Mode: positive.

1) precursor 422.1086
56.965 | 5.9
57.034 | 4.9 <C3H5O+>
73.028 | 5.5 <C3H5O2+>
82.877 | 4.7
84.960 | 5.1
85.028 | 18.4 <C4H5O2+>
93.070 | 4.3 <C7H9+>
94.065 | 4.7
95.013 | 18.5 <C5H3O2+>
113.023 | 6.1 <C5H5O3+>
121.065 | 9.2 <C8H9O+>
123.160 | 3.3
126.971 | 5.0
129.070 | 8.4 <C10H9+>
131.002 | 5.4
139.054 | 4.7 <C11H7+>
149.945 | 4.6
157.065 | 100.0 <C11H9O+>
178.228 | 7.5
180.897 | 4.6
185.060 | 87.5 <C12H9O2+>
195.055 | 5.8
229.049 | 98.3 <C13H9O4+ (loss of C6H11NO6)>
311.055 | 5.2
-> Tentatively O=C(O)C1OC(Oc2ccc3c(c2)oc(=O)c2ccc(O)cc23)C(O)C(O)C1O or a related isomer (C19H16O10, [M+NH4]+). A better scan would help confirm this. (p = 0.51). Energy setting: 60.
Candidates for C19H16O10 [M+NH4]+, with the chance of each: urolithin A 8-O-glucuronide, O=C(O)C1OC(Oc2ccc3c(c2)c(=O)oc2cc(O)ccc23)C(O)C(O)C1O (9%); O=C(O)C1OC(Oc2ccc3c(c2)oc(=O)c2cc(O)ccc23)C(O)C(O)C1O (4%); O=C(O)C1OC(Oc2ccc3c(c2)oc(=O)c2ccc(O)cc23)C(O)C(O)C1O (3%); something else (84%)

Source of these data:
Study organism: Homo sapiens
Study: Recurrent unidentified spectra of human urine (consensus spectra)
